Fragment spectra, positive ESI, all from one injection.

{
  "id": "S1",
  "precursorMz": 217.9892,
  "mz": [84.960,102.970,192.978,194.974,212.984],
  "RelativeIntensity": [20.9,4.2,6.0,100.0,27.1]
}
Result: Likely inorganic or metal-containing ion. (p = 0.80). It comes off at 34 s.

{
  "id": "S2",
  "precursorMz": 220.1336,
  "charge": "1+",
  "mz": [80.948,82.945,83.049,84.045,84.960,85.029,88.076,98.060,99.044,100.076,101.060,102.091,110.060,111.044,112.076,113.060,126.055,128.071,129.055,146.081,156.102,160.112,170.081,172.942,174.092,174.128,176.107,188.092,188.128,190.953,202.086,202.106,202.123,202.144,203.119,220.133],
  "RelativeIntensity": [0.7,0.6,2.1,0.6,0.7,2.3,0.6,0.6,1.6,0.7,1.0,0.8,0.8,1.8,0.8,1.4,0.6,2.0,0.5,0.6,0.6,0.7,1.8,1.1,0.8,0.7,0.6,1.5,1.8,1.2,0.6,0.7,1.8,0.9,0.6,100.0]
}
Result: Tentative composition C13H18NO2+. (p = 0.51). It comes off at 42 s.
Peak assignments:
m/z 83.049 C5H7O+ (loss of C8H11NO)
m/z 84.045 C4H6NO+ (loss of C9H12O)
m/z 85.029 C4H5O2+ (loss of C9H13N)
m/z 88.076 C4H10NO+ (loss of C9H8O)
m/z 98.060 C5H8NO+ (loss of C8H10O)
m/z 99.044 C5H7O2+ (loss of C8H11N)
m/z 100.076 C5H10NO+ (loss of C8H8O)
m/z 101.060 C5H9O2+ (loss of C8H9N)
m/z 102.091 C5H12NO+ (loss of C8H6O)
m/z 110.060 C6H8NO+ (loss of C7H10O)
m/z 111.044 C6H7O2+ (loss of C7H11N)
m/z 112.076 C6H10NO+ (loss of C7H8O)
m/z 113.060 C6H9O2+ (loss of C7H9N)
m/z 126.055 C6H8NO2+ (loss of C7H10)
m/z 128.071 C6H10NO2+ (loss of C7H8)
m/z 156.102 C8H14NO2+ (loss of C5H4)
m/z 160.112 C11H14N+ (loss of C2H4O2)
m/z 174.092 C11H12NO+ (loss of C2H6O)
m/z 174.128 C12H16N+ (loss of CH2O2)
m/z 176.107 C11H14NO+ (loss of C2H4O)
m/z 202.123 C13H16NO+ (loss of H2O)
m/z 220.133 C13H18NO2+ precursor

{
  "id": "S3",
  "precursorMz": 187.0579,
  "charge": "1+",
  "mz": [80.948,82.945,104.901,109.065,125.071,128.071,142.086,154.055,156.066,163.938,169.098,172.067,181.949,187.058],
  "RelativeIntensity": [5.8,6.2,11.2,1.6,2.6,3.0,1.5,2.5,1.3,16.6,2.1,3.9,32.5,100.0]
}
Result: Tentative composition C6H12NaO5+. A better scan would help confirm this. It comes off at 43 s.

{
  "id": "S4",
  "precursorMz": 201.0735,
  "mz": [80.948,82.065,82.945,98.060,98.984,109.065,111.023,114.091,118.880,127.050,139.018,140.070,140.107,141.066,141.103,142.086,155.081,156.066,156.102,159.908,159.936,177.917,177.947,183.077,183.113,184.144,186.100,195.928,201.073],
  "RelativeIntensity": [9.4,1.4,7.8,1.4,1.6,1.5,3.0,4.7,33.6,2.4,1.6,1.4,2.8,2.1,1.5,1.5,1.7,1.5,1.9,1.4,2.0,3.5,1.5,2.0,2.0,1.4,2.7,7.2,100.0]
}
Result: Tentative composition C7H14NaO5+. The call may need more than this one scan. It comes off at 43 s.

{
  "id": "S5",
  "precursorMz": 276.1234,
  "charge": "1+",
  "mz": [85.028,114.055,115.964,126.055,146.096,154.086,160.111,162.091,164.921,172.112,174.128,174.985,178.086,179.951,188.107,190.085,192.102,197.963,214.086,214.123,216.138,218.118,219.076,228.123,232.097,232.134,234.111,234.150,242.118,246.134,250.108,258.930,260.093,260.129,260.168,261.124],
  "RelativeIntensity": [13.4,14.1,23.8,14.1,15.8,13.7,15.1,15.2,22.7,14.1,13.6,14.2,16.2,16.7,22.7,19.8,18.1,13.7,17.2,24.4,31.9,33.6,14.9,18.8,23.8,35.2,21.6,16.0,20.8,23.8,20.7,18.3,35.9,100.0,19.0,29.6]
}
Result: C15H18NO4+; most likely C15H17NO4 as [M+H]+. No structure assigned. (p = 0.74). It comes off at 45 s.
Peak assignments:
m/z 85.028 C4H5O2+ (loss of C11H13NO2)
m/z 114.055 C5H8NO2+ (loss of C10H10O2)
m/z 126.055 C6H8NO2+ (loss of C9H10O2)
m/z 146.096 C10H12N+ (loss of C5H6O4)
m/z 154.086 C8H12NO2+ (loss of C7H6O2)
m/z 160.111 C11H14N+ (loss of C4H4O4)
m/z 162.091 C10H12NO+ (loss of C5H6O3)
m/z 172.112 C12H14N+ (loss of C3H4O4)
m/z 174.128 C12H16N+ (loss of C3H2O4)
m/z 178.086 C10H12NO2+ (loss of C5H6O2)
m/z 188.107 C12H14NO+ (loss of C3H4O3)
m/z 192.102 C11H14NO2+ (loss of C4H4O2)
m/z 214.086 C13H12NO2+ (loss of C2H6O2)
m/z 214.123 C14H16NO+ (loss of CH2O3)
m/z 218.118 C13H16NO2+ (loss of C2H2O2)
m/z 232.097 C13H14NO3+ (loss of C2H4O)
m/z 232.134 C14H18NO2+ (loss of CO2)
m/z 250.108 C13H16NO4+ (loss of C2H2)
m/z 260.093 C14H14NO4+ (loss of CH4)

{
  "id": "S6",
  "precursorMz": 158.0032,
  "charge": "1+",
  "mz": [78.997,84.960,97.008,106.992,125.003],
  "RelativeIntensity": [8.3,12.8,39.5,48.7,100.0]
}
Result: Likely calcium adduct ion: CaC6H4N3+. (p = 0.67). It comes off at 48 s.

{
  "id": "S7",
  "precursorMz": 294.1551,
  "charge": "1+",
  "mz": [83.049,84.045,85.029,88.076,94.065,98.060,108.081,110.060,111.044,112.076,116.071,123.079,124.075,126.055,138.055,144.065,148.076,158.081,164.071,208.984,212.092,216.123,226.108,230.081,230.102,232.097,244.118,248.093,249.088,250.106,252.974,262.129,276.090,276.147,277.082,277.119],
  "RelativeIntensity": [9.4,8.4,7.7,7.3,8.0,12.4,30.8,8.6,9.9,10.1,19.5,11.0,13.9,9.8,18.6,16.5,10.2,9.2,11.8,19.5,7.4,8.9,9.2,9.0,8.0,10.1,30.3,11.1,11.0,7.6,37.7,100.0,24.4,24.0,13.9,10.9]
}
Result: Tentative composition C12H24NO7+. (p = 0.51). It comes off at 55 s.
Peak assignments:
m/z 83.049 C5H7O+
m/z 84.045 C4H6NO+
m/z 85.029 C4H5O2+
m/z 88.076 C4H10NO+
m/z 94.065 C6H8N+
m/z 98.060 C5H8NO+ (loss of C7H16O6)
m/z 108.081 C7H10N+ (loss of C5H14O7)
m/z 110.060 C6H8NO+ (loss of C6H16O6)
m/z 111.044 C6H7O2+ (loss of C6H17NO5)
m/z 112.076 C6H10NO+ (loss of C6H14O6)
m/z 116.071 C5H10NO2+ (loss of C7H14O5)
m/z 124.075 C7H10NO+ (loss of C5H14O6)
m/z 126.055 C6H8NO2+ (loss of C6H16O5)
m/z 138.055 C7H8NO2+ (loss of C5H16O5)
m/z 144.065 C6H10NO3+ (loss of C6H14O4)
m/z 148.076 C9H10NO+ (loss of C3H14O6)
m/z 158.081 C7H12NO3+ (loss of C5H12O4)
m/z 164.071 C9H10NO2+ (loss of C3H14O5)
m/z 212.092 C10H14NO4+ (loss of C2H10O3)
m/z 216.123 C10H18NO4+ (loss of C2H6O3)
m/z 226.108 C11H16NO4+ (loss of CH8O3)
m/z 230.102 C10H16NO5+ (loss of C2H8O2)
m/z 244.118 C11H18NO5+ (loss of CH6O2)
m/z 262.129 C11H20NO6+ (loss of CH4O)

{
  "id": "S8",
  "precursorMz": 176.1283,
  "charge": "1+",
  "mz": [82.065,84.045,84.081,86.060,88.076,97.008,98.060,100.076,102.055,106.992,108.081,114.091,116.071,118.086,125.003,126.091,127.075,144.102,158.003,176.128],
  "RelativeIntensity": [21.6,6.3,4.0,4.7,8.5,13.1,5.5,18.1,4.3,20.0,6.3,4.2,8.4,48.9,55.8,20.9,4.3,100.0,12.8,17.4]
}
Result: C8H18NO3+; most likely C8H17NO3 as [M+H]+. No structure assigned. (p = 0.76). It comes off at 56 s.
Peak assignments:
m/z 82.065 C5H8N+ (loss of C3H10O3)
m/z 84.045 C4H6NO+ (loss of C4H12O2)
m/z 84.081 C5H10N+ (loss of C3H8O3)
m/z 86.060 C4H8NO+ (loss of C4H10O2)
m/z 88.076 C4H10NO+ (loss of C4H8O2)
m/z 98.060 C5H8NO+ (loss of C3H10O2)
m/z 100.076 C5H10NO+ (loss of C3H8O2)
m/z 102.055 C4H8NO2+ (loss of C4H10O)
m/z 108.081 C7H10N+ (loss of CH8O3)
m/z 114.091 C6H12NO+ (loss of C2H6O2)
m/z 116.071 C5H10NO2+ (loss of C3H8O)
m/z 118.086 C5H12NO2+ (loss of C3H6O)
m/z 126.091 C7H12NO+ (loss of CH6O2)
m/z 127.075 C7H11O2+ (loss of CH7NO)
m/z 144.102 C7H14NO2+ (loss of CH4O)
m/z 176.128 C8H18NO3+ precursor

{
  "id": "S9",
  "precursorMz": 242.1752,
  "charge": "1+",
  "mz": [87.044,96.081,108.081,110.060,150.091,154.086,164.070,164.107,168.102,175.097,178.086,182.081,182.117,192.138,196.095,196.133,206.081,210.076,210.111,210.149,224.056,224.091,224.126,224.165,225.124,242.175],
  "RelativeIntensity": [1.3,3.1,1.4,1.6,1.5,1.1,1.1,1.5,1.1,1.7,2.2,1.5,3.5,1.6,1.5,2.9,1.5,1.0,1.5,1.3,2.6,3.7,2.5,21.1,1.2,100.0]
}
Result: C13H24NO3+; most likely C13H23NO3 as [M+H]+. No structure assigned. (p = 0.71). It comes off at 126 s.
Peak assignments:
m/z 87.044 C4H7O2+ (loss of C9H17NO)
m/z 96.081 C6H10N+ (loss of C7H14O3)
m/z 108.081 C7H10N+ (loss of C6H14O3)
m/z 110.060 C6H8NO+ (loss of C7H16O2)
m/z 154.086 C8H12NO2+ (loss of C5H12O)
m/z 164.107 C10H14NO+ (loss of C3H10O2)
m/z 168.102 C9H14NO2+ (loss of C4H10O)
m/z 182.117 C10H16NO2+ (loss of C3H8O)
m/z 192.138 C12H18NO+ (loss of CH6O2)
m/z 196.133 C11H18NO2+ (loss of C2H6O)
m/z 210.149 C12H20NO2+ (loss of CH4O)
m/z 224.165 C13H22NO2+ (loss of H2O)
m/z 242.175 C13H24NO3+ precursor

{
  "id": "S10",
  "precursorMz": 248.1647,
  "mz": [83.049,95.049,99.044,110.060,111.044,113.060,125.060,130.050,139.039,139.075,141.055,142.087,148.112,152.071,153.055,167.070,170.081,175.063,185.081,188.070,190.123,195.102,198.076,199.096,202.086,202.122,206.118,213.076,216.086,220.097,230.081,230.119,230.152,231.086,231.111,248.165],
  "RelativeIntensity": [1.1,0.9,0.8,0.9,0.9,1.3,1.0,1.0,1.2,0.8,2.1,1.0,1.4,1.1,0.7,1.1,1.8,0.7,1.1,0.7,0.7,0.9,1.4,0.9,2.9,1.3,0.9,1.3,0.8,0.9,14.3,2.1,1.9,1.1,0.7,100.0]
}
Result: Tentative composition C15H22NO2+. This ion alone may not settle the call. It comes off at 146 s.

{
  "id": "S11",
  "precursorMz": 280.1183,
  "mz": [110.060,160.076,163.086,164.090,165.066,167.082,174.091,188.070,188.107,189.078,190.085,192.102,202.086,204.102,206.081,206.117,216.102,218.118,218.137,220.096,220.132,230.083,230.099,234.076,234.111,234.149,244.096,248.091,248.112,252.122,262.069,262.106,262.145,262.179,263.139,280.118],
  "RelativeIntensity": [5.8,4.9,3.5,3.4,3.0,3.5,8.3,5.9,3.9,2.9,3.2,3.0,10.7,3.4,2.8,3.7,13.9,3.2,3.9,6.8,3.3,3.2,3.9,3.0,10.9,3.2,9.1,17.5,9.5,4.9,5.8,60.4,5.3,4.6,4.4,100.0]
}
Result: Composition C14H18NO5+; not identified further. It comes off at 158 s.

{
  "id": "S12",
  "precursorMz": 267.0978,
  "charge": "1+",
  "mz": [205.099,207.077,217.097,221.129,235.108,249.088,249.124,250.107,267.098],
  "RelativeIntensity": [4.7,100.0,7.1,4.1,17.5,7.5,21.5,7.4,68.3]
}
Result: C12H15N2O5+; most likely C12H14N2O5 as [M+H]+. No structure assigned. (p = 0.78). It comes off at 163 s.
Peak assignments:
m/z 207.077 C10H11N2O3+ (loss of C2H4O2)
m/z 249.088 C12H13N2O4+ (loss of H2O)
m/z 267.098 C12H15N2O5+ precursor

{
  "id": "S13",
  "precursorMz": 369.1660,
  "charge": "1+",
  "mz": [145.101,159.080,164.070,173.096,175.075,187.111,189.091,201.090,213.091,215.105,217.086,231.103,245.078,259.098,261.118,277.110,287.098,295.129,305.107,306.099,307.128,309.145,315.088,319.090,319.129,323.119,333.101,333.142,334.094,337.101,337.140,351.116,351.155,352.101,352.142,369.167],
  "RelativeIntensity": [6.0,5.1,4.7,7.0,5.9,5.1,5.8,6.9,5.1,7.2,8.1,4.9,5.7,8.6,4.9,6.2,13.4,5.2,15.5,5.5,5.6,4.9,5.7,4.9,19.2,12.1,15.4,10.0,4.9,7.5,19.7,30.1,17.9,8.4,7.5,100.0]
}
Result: Composition C17H25N2O7+; not identified further. A better scan would help confirm this. It comes off at 165 s.

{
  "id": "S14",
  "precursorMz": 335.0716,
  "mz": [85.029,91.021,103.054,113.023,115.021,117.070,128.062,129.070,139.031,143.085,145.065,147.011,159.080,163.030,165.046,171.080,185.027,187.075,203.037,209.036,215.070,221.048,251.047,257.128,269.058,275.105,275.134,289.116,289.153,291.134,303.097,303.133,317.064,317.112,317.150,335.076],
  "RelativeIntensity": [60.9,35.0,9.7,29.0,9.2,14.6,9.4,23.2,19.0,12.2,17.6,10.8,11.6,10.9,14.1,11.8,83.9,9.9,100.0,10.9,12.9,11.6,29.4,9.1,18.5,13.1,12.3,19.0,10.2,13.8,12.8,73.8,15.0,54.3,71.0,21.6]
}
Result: Likely calcium adduct ion: CaC11H21NO6S+. (p = 0.54). It comes off at 178 s.

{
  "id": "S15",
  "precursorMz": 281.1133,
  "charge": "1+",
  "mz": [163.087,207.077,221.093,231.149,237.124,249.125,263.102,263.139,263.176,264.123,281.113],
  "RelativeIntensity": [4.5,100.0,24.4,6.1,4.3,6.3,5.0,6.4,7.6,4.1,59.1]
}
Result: C13H17N2O5+; most likely C13H16N2O5 as [M+H]+. No structure assigned. (p = 0.86). It comes off at 224 s.
Peak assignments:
m/z 163.087 C9H11N2O+ (loss of C4H6O4)
m/z 207.077 C10H11N2O3+ (loss of C3H6O2)
m/z 221.093 C11H13N2O3+ (loss of C2H4O2)
m/z 237.124 C12H17N2O3+ (loss of CO2)
m/z 263.102 C13H15N2O4+ (loss of H2O)
m/z 281.113 C13H17N2O5+ precursor

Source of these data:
Source given for the study: environmental samples
MS platform: Q Exactive
Preparation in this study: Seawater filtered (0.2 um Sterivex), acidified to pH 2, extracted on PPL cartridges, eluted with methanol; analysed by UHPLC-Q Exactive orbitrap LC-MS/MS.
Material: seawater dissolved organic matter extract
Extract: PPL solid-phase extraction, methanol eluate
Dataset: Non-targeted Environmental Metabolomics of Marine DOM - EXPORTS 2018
